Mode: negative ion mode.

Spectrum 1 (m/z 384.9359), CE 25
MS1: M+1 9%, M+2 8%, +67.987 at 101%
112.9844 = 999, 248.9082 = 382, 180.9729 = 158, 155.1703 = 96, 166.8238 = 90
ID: Reads as inorganic or metal-containing ion. Retention time: 3.6 min.

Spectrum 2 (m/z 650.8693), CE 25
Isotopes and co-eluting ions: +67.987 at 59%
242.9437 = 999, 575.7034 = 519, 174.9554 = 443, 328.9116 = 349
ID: Reads as inorganic or metal-containing ion. Retention time: 3.6 min.

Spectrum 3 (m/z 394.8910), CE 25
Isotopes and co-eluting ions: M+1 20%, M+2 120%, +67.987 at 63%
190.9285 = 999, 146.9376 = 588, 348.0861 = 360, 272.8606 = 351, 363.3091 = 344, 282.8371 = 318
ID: Reads as inorganic or metal-containing ion. Retention time: 3.6 min.

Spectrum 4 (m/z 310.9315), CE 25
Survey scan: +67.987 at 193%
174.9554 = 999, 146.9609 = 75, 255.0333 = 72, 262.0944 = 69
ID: Reads as inorganic or metal-containing ion. Retention time: 3.6 min.

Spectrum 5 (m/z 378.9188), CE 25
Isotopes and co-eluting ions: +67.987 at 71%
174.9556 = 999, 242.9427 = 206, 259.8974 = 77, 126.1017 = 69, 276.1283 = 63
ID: Reads as inorganic or metal-containing ion. Retention time: 3.6 min.

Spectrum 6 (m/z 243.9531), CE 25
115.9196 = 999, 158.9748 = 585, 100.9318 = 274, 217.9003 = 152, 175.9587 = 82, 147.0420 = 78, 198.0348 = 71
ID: Reads as inorganic or metal-containing ion. Retention time: 3.6 min.

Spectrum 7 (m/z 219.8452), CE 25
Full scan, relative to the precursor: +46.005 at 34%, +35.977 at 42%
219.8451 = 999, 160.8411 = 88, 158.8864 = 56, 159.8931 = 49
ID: Reads as inorganic or metal-containing ion. Retention time: 3.5 min.

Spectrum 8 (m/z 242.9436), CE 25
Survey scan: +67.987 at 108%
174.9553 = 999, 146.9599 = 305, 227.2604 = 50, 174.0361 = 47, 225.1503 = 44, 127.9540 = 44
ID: Reads as inorganic or metal-containing ion. A better scan would help confirm this. Retention time: 3.6 min.

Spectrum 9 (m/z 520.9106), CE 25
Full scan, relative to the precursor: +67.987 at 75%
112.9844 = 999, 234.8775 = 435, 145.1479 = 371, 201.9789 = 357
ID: Reads as inorganic or metal-containing ion. Retention time: 3.6 min.

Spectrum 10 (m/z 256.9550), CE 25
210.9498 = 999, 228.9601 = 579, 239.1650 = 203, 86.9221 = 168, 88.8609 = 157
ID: Reads as inorganic or metal-containing ion. Retention time: 3.5 min.

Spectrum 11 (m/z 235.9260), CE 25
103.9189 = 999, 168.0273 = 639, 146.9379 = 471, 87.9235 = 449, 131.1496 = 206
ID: Reads as inorganic or metal-containing ion. Retention time: 3.6 min.

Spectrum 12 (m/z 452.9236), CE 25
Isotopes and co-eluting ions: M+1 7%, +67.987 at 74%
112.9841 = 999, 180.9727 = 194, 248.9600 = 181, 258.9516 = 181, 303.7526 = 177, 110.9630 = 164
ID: Reads as inorganic or metal-containing ion. Retention time: 3.6 min.

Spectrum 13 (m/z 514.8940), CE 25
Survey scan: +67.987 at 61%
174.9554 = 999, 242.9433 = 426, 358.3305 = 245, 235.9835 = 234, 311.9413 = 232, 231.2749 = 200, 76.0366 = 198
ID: Reads as inorganic or metal-containing ion. Retention time: 3.6 min.

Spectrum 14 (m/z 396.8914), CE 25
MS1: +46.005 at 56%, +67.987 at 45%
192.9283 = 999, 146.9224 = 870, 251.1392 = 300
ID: Reads as inorganic or metal-containing ion. A better scan would help confirm this. Retention time: 3.6 min.

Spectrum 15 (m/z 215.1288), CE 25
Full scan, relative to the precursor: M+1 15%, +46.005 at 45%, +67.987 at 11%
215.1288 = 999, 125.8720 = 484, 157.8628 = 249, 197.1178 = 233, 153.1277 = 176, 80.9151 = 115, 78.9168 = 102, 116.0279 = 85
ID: Peaks explained: 197.1178 C11H17O3-, 153.1277 C10H17O-. Ion C11H19O4-, likely [M-H]- of C11H20O4; structure open. Retention time: 3.5 min.

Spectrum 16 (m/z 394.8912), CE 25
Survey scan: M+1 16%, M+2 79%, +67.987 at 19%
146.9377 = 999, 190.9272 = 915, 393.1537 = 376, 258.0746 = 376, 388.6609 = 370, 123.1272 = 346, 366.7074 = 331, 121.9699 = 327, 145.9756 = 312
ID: Reads as inorganic or metal-containing ion. Retention time: 3.5 min.

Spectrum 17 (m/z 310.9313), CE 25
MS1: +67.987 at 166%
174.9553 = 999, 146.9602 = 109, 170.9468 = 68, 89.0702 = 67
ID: Reads as inorganic or metal-containing ion. Retention time: 3.5 min.

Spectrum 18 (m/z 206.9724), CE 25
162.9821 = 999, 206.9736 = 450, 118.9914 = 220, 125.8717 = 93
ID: Reads as inorganic or metal-containing ion. A better scan would help confirm this. Retention time: 3.5 min.

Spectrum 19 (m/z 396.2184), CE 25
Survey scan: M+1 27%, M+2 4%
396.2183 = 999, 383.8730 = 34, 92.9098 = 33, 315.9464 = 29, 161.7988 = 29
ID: Ion formula probably C24H30NO4-. Retention time: 3.6 min.

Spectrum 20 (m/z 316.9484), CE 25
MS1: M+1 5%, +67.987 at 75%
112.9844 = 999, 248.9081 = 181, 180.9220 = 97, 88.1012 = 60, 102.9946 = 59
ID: Reads as inorganic or metal-containing ion. Retention time: 3.6 min.

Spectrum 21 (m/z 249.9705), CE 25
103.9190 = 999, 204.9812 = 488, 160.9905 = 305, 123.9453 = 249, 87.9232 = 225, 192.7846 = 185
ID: Reads as inorganic or metal-containing ion. The spectrum may be mixed. Retention time: 3.6 min.

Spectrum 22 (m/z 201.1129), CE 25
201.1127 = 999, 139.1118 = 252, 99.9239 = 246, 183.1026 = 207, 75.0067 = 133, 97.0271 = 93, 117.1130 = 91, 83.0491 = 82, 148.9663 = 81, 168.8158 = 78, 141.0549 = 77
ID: Ion formula probably C10H17O4-. A better scan would help confirm this. The spectrum may be mixed. Retention time: 3.5 min.

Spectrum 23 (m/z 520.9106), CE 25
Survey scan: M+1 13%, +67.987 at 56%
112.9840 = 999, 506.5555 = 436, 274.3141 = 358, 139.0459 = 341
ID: Reads as inorganic or metal-containing ion. A better scan would help confirm this. Retention time: 3.5 min.

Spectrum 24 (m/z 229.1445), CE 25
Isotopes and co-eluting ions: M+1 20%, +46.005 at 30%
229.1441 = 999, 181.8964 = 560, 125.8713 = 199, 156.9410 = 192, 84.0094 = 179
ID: Ion formula probably C12H21O4-. Retention time: 3.5 min.

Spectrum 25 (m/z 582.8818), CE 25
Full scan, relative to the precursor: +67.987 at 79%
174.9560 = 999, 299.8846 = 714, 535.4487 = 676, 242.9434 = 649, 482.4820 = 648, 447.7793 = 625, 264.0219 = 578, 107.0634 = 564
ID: Reads as inorganic or metal-containing ion. A better scan would help confirm this. Retention time: 3.6 min.

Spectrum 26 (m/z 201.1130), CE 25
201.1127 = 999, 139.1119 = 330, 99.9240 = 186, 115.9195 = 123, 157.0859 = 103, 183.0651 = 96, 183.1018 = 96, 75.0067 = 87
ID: Ion formula probably C10H17O4-. The call may need more than this one scan. The spectrum may be mixed. Retention time: 3.6 min.

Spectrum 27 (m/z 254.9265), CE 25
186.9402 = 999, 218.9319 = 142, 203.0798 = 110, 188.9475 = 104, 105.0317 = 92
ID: Reads as inorganic or metal-containing ion. The spectrum may be mixed. Retention time: 3.5 min.

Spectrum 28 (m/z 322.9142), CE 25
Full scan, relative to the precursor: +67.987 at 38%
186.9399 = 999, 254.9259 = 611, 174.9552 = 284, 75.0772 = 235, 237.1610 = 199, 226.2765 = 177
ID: Probably not a sample metabolite as such: salt cluster ion, C2H6O7F3Na2K2-. Retention time: 3.5 min.

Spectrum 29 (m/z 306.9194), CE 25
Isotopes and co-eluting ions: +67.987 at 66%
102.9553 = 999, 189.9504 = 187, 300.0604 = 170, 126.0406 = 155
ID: Reads as inorganic or metal-containing ion. Retention time: 3.6 min.

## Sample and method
Mass spectrometer: Thermo Q Exactive Orbitrap
This injection: run type: pooled QC; method: negative ion mode; material: Renal cancer cells (RCC4); sample source: Renal cancer cells (RCC4) Factor Value[Ion; chromatography: Reversed phase; ACQUITY UPLC CSH C18 (150 x 2.1mm,1.7um)
Dataset: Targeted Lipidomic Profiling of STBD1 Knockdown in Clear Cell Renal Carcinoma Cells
